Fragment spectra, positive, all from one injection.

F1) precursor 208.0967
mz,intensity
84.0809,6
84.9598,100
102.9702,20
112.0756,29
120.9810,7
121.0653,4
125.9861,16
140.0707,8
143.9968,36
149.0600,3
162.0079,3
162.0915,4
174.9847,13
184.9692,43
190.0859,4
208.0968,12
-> Ion formula C11H14NO3+; adduct and structure open. This scan alone may not settle the call. Some main peaks are unassigned, so the spectrum may be mixed. Eluted at 2.3 min.

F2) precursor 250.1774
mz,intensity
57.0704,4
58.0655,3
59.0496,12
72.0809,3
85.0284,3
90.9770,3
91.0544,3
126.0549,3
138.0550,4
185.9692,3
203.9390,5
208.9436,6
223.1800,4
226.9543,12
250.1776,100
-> Ion formula C13H25NNaO2+; adduct and structure open. Another ion of the same compound would help confirm this. Eluted at 2.3 min.

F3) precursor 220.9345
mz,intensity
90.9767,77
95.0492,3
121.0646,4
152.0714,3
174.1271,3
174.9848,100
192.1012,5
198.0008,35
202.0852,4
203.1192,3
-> Reads as inorganic or metal-containing ion. Eluted at 2.3 min.

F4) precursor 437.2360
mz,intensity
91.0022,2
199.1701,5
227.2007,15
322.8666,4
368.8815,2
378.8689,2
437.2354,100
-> Likely Nonaethylene glycol, OCCOCCOCCOCCOCCOCCOCCOCCOCCO (C18H38O10, [M+Na]+). Another ion of the same compound would help confirm this. Eluted at 2.3 min.
Fragment ions: m/z 91.0022 C2H3O4+; m/z 199.1701 C12H23O2+; m/z 227.2007 C14H27O2+; m/z 437.2354 C18H38NaO10+ precursor

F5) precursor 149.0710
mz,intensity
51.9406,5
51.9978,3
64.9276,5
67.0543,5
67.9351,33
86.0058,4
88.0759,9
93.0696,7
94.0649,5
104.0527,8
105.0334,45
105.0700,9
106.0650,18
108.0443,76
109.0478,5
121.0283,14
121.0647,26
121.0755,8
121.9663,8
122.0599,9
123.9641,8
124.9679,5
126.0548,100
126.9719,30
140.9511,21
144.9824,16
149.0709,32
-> Tentative composition C8H9N2O+. This spectrum alone may not be enough to confirm it. Eluted at 2.4 min.

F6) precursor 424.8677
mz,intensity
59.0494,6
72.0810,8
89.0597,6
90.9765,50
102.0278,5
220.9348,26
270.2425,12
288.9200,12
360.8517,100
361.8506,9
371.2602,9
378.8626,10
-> Reads as inorganic or metal-containing ion. Eluted at 2.3 min.

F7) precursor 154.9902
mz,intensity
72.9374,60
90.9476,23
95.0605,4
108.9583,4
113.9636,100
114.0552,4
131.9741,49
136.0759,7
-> Reads as inorganic or metal-containing ion. Eluted at 2.4 min.

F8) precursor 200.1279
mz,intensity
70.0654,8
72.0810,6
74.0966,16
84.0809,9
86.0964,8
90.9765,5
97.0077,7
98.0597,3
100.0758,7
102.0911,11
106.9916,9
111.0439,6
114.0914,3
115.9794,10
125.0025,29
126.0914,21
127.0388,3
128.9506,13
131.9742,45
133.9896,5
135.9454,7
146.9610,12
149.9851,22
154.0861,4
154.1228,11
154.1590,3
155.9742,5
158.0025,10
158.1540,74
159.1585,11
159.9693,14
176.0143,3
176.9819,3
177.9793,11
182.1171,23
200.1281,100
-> Ion C10H18NO3+, likely [M+H]+ of C10H17NO3; structure open. Some main peaks are unassigned, so the spectrum may be mixed. Eluted at 2.3 min.

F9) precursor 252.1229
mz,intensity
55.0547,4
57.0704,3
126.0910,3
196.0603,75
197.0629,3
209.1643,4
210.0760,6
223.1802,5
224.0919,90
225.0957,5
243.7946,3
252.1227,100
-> Tentatively CCOC(=O)c1cc(C(=O)OCC)c(C)nc1C (C13H17NO4, [M+H]+). Eluted at 2.4 min.
Structure candidates for C13H17NO4 [M+H]+, most likely first: CCOC(=O)c1cc(C(=O)OCC)c(C)nc1C, p=54%; none of these, p=46%
Fragment ions: m/z 55.0547 C4H7+ (C9H11NO4 lost); m/z 196.0603 C9H10NO4+ (C4H8 lost); m/z 210.0760 C10H12NO4+ (C3H6 lost); m/z 224.0919 C11H14NO4+ (C2H4 lost); m/z 252.1227 C13H18NO4+ precursor

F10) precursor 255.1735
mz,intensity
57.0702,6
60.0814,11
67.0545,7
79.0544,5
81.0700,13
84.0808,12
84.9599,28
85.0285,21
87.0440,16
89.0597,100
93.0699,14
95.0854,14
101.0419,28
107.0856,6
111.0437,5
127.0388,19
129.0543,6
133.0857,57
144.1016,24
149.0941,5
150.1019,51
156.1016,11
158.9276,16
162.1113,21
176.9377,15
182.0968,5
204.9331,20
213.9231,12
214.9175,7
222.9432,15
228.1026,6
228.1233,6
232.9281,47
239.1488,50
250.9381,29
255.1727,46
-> By mass alone: 107.0856 C8H11+, 95.0854 C7H11+, 93.0699 C7H9+, 81.0700 C6H9+, 67.0545 C5H7+, 60.0814 C3H10N+, 57.0702 C4H9+. Formula: undetermined. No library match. Eluted at 2.2 min.

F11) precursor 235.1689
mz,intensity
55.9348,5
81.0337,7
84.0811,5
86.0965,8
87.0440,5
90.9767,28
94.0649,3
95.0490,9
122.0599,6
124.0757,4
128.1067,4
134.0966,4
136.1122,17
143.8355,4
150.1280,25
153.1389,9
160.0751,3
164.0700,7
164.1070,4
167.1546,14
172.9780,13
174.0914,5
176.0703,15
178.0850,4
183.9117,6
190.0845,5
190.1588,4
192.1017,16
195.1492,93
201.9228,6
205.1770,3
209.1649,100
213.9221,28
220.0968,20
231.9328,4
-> Ion formula C15H23O2+; adduct and structure open. This scan alone may not settle the call. Some main peaks are unassigned, so the spectrum may be mixed. Eluted at 2.3 min.

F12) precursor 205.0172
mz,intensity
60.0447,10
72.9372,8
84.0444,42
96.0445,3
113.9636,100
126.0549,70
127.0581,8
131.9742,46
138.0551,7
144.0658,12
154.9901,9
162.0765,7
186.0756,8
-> Reads as inorganic or metal-containing ion. This scan alone may not settle the call. Eluted at 2.4 min.

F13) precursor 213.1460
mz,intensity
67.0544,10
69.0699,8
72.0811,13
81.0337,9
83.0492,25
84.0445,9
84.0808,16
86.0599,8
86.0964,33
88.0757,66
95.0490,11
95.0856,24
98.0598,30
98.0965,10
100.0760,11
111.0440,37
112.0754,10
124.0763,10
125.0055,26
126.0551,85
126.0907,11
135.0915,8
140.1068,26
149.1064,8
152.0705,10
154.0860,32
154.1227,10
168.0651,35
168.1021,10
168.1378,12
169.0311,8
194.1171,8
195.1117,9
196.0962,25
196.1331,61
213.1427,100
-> By mass alone: 154.1227 C9H16NO+, 154.0860 C8H12NO2+, 140.1068 C8H14NO+. Formula: undetermined. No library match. Eluted at 2.2 min.

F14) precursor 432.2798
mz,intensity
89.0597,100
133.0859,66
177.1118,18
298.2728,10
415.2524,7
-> Likely Nonaethylene glycol, OCCOCCOCCOCCOCCOCCOCCOCCOCCO (C18H38O10, [M+NH4]+). Likely class: Organooxygen compounds. Eluted at 2.3 min.
Structure candidates for C18H38O10 [M+NH4]+, most likely first: Nonaethylene glycol, OCCOCCOCCOCCOCCOCCOCCOCCOCCO, p=87%; none of these, p=13%
Fragment ions: m/z 89.0597 C4H9O2+ from *CCOCCO; m/z 133.0859 C6H13O3+ from *CCOCCOCCO; m/z 177.1118 C8H17O4+ from *CCOCCOCCOCCO; m/z 415.2524 C18H39O10+ (NH3 lost)

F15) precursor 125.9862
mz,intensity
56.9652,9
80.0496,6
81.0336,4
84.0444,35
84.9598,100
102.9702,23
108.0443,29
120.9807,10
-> Probably not a sample metabolite as such: calcium adduct ion, CaC3H4NO2+. Eluted at 2.3 min.

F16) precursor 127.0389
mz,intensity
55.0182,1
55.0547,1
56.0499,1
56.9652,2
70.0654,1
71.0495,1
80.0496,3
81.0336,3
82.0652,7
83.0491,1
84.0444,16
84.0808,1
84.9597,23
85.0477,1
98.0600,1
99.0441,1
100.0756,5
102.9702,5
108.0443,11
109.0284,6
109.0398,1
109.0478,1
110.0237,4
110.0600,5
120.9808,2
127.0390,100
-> Ion formula C6H7O3+; adduct and structure open. Eluted at 2.3 min.

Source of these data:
Mass spectrometer: Q Exactive
Study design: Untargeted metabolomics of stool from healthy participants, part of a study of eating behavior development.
Run type: blank
Method: C18 RP-UHPLC, Q Exactive, positive mode
Data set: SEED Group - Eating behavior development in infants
Tags: Metabolomics
